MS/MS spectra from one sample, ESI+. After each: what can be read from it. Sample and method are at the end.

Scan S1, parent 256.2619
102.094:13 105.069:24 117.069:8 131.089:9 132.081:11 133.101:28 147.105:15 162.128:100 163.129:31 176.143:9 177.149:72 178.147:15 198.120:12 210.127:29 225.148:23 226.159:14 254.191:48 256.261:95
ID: Unassigned. RT 431 s.

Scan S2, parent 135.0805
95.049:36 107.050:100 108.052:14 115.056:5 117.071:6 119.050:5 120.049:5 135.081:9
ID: The ion is C9H11O+. A better scan would help confirm this. RT 419 s.

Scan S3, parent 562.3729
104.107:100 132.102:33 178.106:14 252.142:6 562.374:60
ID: [M+H]+ of C32H51NO7; a weak lead is LDGCC 22:6, CCC=CCC=CCC=CCC=CCC=CCC=CCCC(=O)OCC(O)COC(OCC[N+](C)(C)C)C(=O)[O-] or something close to it. A better scan would help confirm this. (p = 0.62). RT 354 s.
Assigned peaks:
104.107: C5H14NO+
132.102: C6H14NO2+
562.374: C32H52NO7+ precursor
Possible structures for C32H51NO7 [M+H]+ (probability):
LDGCC 22:6, CCC=CCC=CCC=CCC=CCC=CCC=CCCC(=O)OCC(O)COC(OCC[N+](C)(C)C)C(=O)[O-]: 0.62
something else: 0.38

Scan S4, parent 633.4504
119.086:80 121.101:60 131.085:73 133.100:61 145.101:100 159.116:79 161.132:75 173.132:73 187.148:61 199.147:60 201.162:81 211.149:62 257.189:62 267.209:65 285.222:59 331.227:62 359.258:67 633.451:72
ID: Small ions: 173.132 C13H17+, 161.132 C12H17+, 145.101 C11H13+, 121.101 C9H13+, 119.086 C9H11+. RT 473 s.

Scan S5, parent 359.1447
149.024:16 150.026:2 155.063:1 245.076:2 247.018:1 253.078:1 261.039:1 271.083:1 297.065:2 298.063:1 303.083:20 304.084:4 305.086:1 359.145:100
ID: Candidate ion formulas, none certain: C15H23N2O8+ (45% of fragment height). Precursor loses C4H8 to 303.083. RT 382 s.

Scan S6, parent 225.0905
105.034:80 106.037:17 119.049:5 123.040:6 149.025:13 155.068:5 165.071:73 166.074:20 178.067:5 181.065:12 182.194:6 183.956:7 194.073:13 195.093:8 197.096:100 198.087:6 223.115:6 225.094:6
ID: Tentative composition C15H13O2+. The call may need more than this one scan. (p = 0.65). RT 327 s.
Assigned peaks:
105.034: C7H5O+
119.049: C8H7O+
165.071: C13H9+
181.065: C13H9O+
194.073: C14H10O+•
197.096: C14H13O+
Possible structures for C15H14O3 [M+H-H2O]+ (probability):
methyl 2-hydroxy-2,2-diphenylacetate, COC(=O)C(O)(c1ccccc1)c1ccccc1: 0.07
2-hydroxy-2-methoxy-1,2-diphenylethanone, COC(O)(C(=O)c1ccccc1)c1ccccc1 (in silico): 0.03
something else: 0.90

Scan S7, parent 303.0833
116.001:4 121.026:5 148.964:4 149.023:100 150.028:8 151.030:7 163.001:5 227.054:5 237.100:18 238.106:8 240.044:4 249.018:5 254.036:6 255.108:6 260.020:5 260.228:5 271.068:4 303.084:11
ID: Tentative composition C14H16NaO6+. A better scan would help confirm this. (p = 0.70). RT 280 s.
Assigned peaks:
121.026: C5H6NaO2+
149.023: C8H5O3+
163.001: C6H4NaO4+
303.084: C14H16NaO6+ precursor

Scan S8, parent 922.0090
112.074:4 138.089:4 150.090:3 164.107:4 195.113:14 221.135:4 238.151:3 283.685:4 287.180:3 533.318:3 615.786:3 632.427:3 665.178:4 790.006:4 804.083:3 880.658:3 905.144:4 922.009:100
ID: Small ions: 164.107 C10H14NO+. RT 235 s.

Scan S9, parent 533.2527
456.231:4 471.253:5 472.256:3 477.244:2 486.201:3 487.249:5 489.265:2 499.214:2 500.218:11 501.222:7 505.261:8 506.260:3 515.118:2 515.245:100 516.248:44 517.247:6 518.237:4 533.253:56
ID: Tentative composition C33H33N4O3+. (p = 0.60). RT 458 s.
Assigned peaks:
487.249: C32H31N4O+
505.261: C32H33N4O2+
515.245: C33H31N4O2+
533.253: C33H33N4O3+ precursor

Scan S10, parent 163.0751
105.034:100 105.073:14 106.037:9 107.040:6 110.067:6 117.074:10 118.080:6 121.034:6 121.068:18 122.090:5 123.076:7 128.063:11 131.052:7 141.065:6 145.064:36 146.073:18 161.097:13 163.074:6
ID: The ion is C10H11O2+. A better scan would help confirm this. (p = 0.95). RT 372 s.
Assigned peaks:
105.034: C7H5O+
128.063: C10H8+•
145.064: C10H9O+
146.073: C10H10O+•
163.074: C10H11O2+ precursor
Possible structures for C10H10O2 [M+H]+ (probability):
Allyl benzoate, C=CCOC(=O)c1ccccc1: 0.43
Benzoylacetone, CC(=O)CC(=O)c1ccccc1: 0.16
something else: 0.41

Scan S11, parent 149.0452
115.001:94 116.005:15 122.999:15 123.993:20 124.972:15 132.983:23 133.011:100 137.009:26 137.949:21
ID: The ion is C5H9O5+. A better scan would help confirm this. Some main peaks are unassigned, so the spectrum may be mixed. RT 186 s.

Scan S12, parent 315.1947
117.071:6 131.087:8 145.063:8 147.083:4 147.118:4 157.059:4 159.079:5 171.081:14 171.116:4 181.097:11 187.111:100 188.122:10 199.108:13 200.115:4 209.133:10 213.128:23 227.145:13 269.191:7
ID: Tentative composition C20H27O3+. A better scan would help confirm this. RT 350 s.

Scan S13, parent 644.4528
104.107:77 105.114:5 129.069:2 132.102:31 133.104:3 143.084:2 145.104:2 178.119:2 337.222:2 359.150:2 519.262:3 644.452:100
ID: Likely CCC=CCC=CCC=CCC=CCC=CCC=CCC=CCCCCCC(=O)OCC(O)COC(OCC[N+](C)(C)C)C(=O)[O-] or a close isomer (C38H61NO7, [M+H]+). (p = 0.73). RT 427 s.
Assigned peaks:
104.107: C5H14NO+
132.102: C6H14NO2+
644.452: C38H62NO7+ precursor
Possible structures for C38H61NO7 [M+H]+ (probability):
CCC=CCC=CCC=CCC=CCC=CCC=CCC=CCCCCCC(=O)OCC(O)COC(OCC[N+](C)(C)C)C(=O)[O-]: 0.73
something else: 0.27

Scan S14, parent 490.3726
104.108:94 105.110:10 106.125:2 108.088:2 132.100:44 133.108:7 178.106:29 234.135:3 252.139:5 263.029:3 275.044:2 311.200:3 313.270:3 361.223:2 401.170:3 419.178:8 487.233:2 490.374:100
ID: Tentative composition C26H52NO7+. A better scan would help confirm this. RT 366 s.

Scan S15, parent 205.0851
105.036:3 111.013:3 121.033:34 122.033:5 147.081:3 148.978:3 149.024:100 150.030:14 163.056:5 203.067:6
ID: Likely Monobutyl phthalate, CCCCOC(=O)c1ccccc1C(=O)O (C12H14O4, [M+H-H2O]+). Likely class: Benzene and substituted derivatives. (p = 0.73). RT 382 s.
Assigned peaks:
149.024: C8H5O3+ (piece *C(=O)c1ccccc1C(=O)O)
Possible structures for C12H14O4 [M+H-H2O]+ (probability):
Monobutyl phthalate, CCCCOC(=O)c1ccccc1C(=O)O: 0.73
something else: 0.27

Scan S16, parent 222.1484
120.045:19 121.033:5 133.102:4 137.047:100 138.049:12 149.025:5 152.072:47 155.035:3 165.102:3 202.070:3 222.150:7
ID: Tentative composition C13H20NO2+. The call may need more than this one scan. (p = 0.64). RT 347 s.
Assigned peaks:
137.047: C7H7NO2+•
222.150: C13H20NO2+ precursor

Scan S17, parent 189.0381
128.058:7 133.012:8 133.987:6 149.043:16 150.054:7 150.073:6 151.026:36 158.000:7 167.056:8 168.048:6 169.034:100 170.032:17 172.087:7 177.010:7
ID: Tentative composition C5H10NaO6+. This ion alone may not settle the call. Some main peaks are unassigned, so the spectrum may be mixed. RT 186 s.

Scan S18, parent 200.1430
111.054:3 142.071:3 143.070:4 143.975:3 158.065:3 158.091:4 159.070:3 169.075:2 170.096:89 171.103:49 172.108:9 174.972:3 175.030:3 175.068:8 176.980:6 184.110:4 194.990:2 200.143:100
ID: Tentative composition C14H18N+. The call may need more than this one scan. (p = 0.67). RT 205 s.
Assigned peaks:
170.096: C12H12N+
200.143: C14H18N+ precursor

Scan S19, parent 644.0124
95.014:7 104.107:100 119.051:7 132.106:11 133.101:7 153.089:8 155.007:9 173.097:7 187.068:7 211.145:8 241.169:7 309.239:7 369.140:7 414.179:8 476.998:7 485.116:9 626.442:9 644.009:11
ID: Small ions: 133.101 C10H13+, 104.107 C5H14NO+. Often a marker: 104.107 (choline); isomers are possible. RT 425 s.

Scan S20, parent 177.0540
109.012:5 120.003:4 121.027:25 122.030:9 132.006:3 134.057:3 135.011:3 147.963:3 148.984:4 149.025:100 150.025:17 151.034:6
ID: Tentative composition C10H9O3+. A better scan would help confirm this. RT 293 s.

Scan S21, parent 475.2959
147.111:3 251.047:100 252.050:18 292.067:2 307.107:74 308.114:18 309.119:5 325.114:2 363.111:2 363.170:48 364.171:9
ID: Tentative composition C28H44O4P+. A better scan would help confirm this. RT 427 s.

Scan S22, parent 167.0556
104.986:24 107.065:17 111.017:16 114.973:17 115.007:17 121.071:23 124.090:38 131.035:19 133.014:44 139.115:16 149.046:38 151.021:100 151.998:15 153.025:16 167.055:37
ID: The ion is C5H11O6+. A better scan would help confirm this. Some main peaks are unassigned, so the spectrum may be mixed. RT 186 s.

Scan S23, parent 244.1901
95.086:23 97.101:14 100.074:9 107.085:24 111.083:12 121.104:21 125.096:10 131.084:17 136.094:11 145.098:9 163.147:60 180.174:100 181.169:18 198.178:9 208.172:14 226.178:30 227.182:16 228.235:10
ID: Tentative composition C13H26NO3+. RT 257 s.

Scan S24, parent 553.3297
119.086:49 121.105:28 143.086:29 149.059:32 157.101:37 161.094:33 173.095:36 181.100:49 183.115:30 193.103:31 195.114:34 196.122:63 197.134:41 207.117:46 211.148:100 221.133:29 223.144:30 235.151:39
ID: Small ions: 157.101 C12H13+, 143.086 C11H11+, 119.086 C9H11+. RT 423 s.

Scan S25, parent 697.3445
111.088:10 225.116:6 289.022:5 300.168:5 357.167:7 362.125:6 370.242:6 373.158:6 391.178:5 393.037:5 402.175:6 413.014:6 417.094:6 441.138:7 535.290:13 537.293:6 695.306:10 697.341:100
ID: Tentative composition C33H54NaO14+. A better scan would help confirm this. RT 316 s.

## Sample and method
Study organism: Coral
MS platform: Q Exactive
Study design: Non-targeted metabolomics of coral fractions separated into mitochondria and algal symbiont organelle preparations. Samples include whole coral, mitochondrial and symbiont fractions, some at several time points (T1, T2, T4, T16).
Data set: Coral Organelles
Keywords: Coral, non-targted metabolomics
